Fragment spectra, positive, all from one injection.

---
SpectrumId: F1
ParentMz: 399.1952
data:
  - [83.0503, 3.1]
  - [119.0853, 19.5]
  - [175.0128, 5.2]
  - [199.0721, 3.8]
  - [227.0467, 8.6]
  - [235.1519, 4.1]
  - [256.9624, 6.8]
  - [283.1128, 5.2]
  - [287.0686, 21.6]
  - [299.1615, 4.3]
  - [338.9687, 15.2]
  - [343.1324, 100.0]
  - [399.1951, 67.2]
Neutral losses: C4H8 to 343.1324. Low-mass fragments fit 119.0853 C9H11+. No confident formula. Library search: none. RT = 0.9 min

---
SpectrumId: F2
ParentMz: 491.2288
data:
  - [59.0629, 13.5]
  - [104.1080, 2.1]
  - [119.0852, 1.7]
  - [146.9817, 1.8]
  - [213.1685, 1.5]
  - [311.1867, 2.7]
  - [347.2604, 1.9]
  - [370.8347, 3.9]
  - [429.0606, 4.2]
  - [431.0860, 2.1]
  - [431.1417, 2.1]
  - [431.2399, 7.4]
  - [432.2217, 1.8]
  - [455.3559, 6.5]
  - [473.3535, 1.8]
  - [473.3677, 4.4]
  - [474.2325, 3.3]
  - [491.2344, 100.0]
Low-mass fragments fit 119.0852 C9H11+, 104.1080 C5H14NO+. No confident formula. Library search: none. RT = 1.0 min

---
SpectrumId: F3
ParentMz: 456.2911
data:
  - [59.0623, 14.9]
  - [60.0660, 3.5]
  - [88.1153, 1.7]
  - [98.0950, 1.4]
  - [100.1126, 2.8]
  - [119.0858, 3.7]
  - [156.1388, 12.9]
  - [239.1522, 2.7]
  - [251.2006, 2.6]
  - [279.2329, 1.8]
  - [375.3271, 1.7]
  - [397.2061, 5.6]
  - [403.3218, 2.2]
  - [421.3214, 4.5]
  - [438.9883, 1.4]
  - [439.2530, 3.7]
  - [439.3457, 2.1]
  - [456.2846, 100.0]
Low-mass fragments fit 119.0858 C9H11+, 100.1126 C6H14N+. No confident formula. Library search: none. RT = 1.2 min

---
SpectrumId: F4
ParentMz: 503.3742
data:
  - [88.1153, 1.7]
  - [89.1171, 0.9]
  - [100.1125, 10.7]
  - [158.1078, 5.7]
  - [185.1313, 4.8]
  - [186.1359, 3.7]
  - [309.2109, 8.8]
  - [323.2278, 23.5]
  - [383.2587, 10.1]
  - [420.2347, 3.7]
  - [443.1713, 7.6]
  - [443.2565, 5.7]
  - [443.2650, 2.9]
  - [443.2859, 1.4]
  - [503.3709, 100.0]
Ion formula probably C29H52NaO5+. Another ion of the same compound would help confirm this. RT = 3.4 min

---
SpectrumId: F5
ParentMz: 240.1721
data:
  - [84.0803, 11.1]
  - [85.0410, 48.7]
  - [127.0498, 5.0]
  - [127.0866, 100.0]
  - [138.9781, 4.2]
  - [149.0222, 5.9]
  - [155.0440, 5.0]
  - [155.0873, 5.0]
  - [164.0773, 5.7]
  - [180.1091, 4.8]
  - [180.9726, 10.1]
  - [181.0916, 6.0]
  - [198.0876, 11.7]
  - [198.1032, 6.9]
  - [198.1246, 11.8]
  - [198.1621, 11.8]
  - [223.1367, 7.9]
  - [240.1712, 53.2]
Neutral losses: C2H2O to 198.1621, C3H6 to 198.1246. Low-mass fragments fit 85.0410 C3H5N2O+, 84.0803 C5H10N+. No confident formula. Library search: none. RT = 3.6 min

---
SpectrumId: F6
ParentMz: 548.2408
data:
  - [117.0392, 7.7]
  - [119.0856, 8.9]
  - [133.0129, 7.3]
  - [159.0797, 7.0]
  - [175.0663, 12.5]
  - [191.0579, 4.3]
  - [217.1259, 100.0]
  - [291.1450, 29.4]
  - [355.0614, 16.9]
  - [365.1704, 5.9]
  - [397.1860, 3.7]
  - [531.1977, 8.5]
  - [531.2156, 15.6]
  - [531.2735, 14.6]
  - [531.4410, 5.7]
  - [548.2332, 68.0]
Neutral losses: NH3 to 531.2156. Low-mass fragments fit 119.0856 C9H11+. No confident formula. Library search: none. RT = 3.8 min

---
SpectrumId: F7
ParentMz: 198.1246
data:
  - [71.0503, 11.9, "C4H7O+"]
  - [84.0846, 16.2]
  - [85.0447, 13.0]
  - [88.1128, 6.6, "C5H14N+"]
  - [99.0514, 14.1]
  - [114.0300, 100.0, "C3H4N3O2+"]
  - [127.0849, 10.0]
  - [156.0762, 70.7, "C6H10N3O2+"]
  - [157.0263, 17.7]
  - [198.1225, 92.4, "C9H16N3O2+ (precursor)"]
Ion formula probably C9H16N3O2+. This spectrum alone may not be enough to confirm it. RT = 3.8 min

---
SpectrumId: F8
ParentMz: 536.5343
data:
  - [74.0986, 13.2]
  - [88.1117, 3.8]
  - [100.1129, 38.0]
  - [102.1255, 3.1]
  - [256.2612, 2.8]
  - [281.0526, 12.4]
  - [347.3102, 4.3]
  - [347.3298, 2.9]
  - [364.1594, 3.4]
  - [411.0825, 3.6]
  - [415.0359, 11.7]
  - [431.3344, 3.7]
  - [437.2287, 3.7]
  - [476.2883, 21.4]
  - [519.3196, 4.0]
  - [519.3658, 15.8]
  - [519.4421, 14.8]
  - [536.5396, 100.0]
Low-mass fragments fit 100.1129 C6H14N+, 88.1117 C5H14N+. No confident formula. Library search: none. RT = 4.9 min

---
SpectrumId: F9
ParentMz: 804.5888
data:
  - [184.0735, 66.7, "C5H15NO4P+"]
  - [478.3333, 14.7, "C24H49NO6P+"]
  - [479.3358, 9.3]
  - [502.3275, 8.1, "C26H49NO6P+"]
  - [504.3484, 12.3, "C26H51NO6P+"]
  - [528.3442, 16.3, "C28H51NO6P+"]
  - [529.3448, 15.9, "C32H50O4P+"]
  - [530.3461, 7.0]
  - [602.5153, 8.8, "C38H68NO4+"]
  - [605.5442, 28.2]
  - [621.4845, 31.6]
  - [676.4426, 10.2, "C39H65O7P+•"]
  - [745.4768, 38.8]
  - [746.5678, 25.3, "C45H79O6P+•"]
  - [782.5652, 10.2]
  - [783.5660, 9.4]
  - [784.5802, 100.0]
  - [785.5913, 11.8]
Ion formula probably C47H83NO7P+. This spectrum alone may not be enough to confirm it. RT = 6.4 min

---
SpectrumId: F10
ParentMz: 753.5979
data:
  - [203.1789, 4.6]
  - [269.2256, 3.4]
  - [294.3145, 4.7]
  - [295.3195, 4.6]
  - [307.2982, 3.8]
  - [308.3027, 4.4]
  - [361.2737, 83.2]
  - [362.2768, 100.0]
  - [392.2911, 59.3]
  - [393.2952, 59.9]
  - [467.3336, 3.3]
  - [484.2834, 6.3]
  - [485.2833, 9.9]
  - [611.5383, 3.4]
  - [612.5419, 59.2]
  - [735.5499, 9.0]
Candidate ion formulas, none certain: C43H81N2O8+ 0.11. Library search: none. RT = 7.3 min

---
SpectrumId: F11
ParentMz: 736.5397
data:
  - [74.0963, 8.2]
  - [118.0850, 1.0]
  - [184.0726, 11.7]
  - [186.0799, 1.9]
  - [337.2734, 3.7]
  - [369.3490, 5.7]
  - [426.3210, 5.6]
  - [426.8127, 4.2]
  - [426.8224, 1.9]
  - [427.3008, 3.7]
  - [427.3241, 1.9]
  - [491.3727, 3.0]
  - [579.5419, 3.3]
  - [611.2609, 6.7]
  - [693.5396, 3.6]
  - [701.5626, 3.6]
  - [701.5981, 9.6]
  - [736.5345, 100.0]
Neutral losses: HNCO to 693.5396. Low-mass fragments fit 74.0963 C4H12N+. No confident formula. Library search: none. RT = 7.6 min

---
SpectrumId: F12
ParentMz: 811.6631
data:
  - [184.0726, 44.2, "C5H15NO4P+"]
  - [185.0764, 3.3]
  - [421.3407, 1.5]
  - [627.5322, 1.9]
  - [628.5359, 1.4]
  - [628.6011, 2.4]
  - [712.6719, 2.3, "C44H91NO3P+"]
  - [726.5485, 1.4]
  - [726.5724, 1.5]
  - [751.5916, 6.7, "C44H82NO6P+•"]
  - [751.6230, 2.9]
  - [752.5109, 3.4]
  - [752.6014, 1.6]
  - [794.5593, 3.4]
  - [811.6648, 100.0, "C47H92N2O6P+ (precursor)"]
Tentatively the lipid SM 42:3;O2 (C47H91N2O6P, [M+H]+). RT = 8.8 min

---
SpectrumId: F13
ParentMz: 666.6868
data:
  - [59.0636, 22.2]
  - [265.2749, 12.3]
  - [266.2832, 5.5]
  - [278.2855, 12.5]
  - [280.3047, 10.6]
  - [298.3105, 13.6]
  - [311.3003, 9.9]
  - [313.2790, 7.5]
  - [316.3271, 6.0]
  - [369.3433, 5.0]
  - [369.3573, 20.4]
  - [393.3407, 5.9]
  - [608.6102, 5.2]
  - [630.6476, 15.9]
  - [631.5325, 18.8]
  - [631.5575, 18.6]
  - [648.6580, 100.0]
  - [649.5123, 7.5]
Candidate ion formulas, none certain: C47H88N+ 0.09. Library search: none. RT = 8.9 min

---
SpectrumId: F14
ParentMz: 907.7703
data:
  - [59.0635, 32.9]
  - [602.5329, 5.1]
  - [608.5153, 5.1]
  - [822.6720, 100.0, "C53H90O6+•"]
  - [847.6210, 7.1]
  - [890.7142, 5.2]
  - [898.7104, 11.0]
Ion formula probably C59H103O6+. RT = 9.6 min

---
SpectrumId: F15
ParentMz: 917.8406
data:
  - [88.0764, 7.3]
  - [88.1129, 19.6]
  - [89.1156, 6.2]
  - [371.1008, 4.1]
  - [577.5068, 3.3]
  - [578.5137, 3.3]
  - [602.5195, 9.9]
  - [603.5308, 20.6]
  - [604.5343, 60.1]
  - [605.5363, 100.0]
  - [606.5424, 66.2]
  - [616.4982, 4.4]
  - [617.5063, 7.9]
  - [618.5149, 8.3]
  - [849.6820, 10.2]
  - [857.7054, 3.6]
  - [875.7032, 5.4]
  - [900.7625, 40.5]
Ion formula probably C58H110NO6+. What was isolated is the M+1 isotope of that ion. RT = 9.9 min

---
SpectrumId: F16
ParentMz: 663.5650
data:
  - [135.1166, 3.2]
  - [147.1182, 4.7, "C11H15+"]
  - [161.1306, 5.2]
  - [163.1476, 3.8]
  - [175.1462, 3.1]
  - [295.2282, 4.8, "C18H31O3+"]
  - [369.3508, 100.0, "C27H45+"]
  - [439.1927, 4.0]
  - [495.2738, 24.3]
  - [551.3234, 32.5]
  - [562.4059, 3.0]
  - [607.3736, 7.9]
  - [607.3979, 22.9]
Ion formula probably C45H75O3+. RT = 9.9 min

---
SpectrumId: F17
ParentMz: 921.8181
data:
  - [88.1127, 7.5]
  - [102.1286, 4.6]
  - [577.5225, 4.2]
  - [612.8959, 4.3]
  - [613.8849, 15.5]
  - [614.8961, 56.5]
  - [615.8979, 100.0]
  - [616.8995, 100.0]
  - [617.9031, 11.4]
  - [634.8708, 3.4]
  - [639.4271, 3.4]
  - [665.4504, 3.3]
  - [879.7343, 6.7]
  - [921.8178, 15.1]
Ion formula probably C59H110NaO5+. Another ion of the same compound would help confirm this. RT = 10.3 min

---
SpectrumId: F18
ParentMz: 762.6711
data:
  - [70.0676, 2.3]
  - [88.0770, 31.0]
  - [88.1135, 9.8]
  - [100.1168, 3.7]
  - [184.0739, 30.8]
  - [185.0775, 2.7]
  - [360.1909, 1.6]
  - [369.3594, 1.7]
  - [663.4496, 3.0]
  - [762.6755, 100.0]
Low-mass fragments fit 88.1135 C5H14N+, 88.0770 C4H10NO+. No confident formula. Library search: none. RT = 10.7 min

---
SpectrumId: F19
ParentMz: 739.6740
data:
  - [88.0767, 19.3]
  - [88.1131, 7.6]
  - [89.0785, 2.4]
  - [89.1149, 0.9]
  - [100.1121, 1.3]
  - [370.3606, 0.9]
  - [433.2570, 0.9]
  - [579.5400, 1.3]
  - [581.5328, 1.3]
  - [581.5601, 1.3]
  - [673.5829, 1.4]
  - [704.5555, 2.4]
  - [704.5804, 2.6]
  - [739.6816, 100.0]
Low-mass fragments fit 100.1121 C6H14N+, 88.1131 C5H14N+, 88.0767 C4H10NO+. No confident formula. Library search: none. RT = 10.9 min

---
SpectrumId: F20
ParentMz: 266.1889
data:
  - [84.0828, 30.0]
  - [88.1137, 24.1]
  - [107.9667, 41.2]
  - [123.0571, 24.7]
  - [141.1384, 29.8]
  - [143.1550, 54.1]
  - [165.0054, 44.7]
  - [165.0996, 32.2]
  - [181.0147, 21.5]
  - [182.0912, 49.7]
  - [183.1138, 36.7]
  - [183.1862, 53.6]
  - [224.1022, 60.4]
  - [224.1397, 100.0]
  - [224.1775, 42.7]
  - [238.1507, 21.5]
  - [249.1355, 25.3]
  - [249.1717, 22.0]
Low-mass fragments fit 143.1550 C8H19N2+. No confident formula. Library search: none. RT = 12.1 min

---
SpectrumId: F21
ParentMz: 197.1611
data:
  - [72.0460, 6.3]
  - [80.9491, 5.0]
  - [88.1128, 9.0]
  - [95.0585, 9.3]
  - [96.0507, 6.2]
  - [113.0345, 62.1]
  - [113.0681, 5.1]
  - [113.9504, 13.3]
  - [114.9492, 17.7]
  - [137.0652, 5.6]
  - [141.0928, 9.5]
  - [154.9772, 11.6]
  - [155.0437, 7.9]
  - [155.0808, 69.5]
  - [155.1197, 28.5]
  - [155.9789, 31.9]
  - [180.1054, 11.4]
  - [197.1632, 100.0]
No confident formula. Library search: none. RT = 12.2 min

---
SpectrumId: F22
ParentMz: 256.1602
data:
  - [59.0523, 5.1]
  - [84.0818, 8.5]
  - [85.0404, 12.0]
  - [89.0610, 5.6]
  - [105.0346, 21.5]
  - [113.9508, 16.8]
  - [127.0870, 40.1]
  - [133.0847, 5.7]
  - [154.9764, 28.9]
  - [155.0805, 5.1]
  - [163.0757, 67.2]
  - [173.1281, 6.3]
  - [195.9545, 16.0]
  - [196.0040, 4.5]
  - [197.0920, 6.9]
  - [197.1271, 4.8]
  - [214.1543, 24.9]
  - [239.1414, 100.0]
Low-mass fragments fit 84.0818 C5H10N+. No confident formula. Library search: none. RT = 13.1 min

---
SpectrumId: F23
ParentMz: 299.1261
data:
  - [59.0637, 6.1]
  - [80.9492, 5.1]
  - [88.1134, 6.8]
  - [96.9527, 14.6]
  - [105.0292, 9.8]
  - [130.9381, 76.6, "H4O2PS2+"]
  - [135.0024, 3.9]
  - [153.0103, 5.0]
  - [180.9771, 8.8]
  - [187.0008, 100.0, "C4H12O2PS2+"]
  - [238.9367, 12.6]
  - [238.9738, 4.4]
  - [239.0224, 4.6]
  - [243.0647, 44.1, "C8H20O2PS2+"]
  - [255.0218, 13.5]
  - [299.1268, 90.4, "C12H28O2PS2+ (precursor)"]
Ion formula probably C12H28O2PS2+. This scan alone may not settle the call. RT = 13.1 min

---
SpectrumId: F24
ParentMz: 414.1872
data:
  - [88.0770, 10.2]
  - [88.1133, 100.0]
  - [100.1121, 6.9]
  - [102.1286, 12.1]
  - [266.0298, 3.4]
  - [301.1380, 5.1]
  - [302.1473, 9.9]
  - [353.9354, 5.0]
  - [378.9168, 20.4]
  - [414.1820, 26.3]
Low-mass fragments fit 102.1286 C6H16N+, 100.1121 C6H14N+, 88.1133 C5H14N+, 88.0770 C4H10NO+. Candidate ion formulas, none certain: C16H33NO9P+ 0.20. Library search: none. RT = 15.1 min

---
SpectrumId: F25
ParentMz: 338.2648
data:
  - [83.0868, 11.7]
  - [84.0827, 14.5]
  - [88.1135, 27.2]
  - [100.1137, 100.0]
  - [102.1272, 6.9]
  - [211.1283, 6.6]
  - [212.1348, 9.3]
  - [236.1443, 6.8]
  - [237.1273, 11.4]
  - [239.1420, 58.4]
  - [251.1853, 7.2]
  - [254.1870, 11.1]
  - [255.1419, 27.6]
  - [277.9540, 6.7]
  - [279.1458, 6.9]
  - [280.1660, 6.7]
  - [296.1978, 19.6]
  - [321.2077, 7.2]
Low-mass fragments fit 102.1272 C6H16N+, 83.0868 C6H11+. No confident formula. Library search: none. RT = 15.1 min

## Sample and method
Run type: pooled QC
Method: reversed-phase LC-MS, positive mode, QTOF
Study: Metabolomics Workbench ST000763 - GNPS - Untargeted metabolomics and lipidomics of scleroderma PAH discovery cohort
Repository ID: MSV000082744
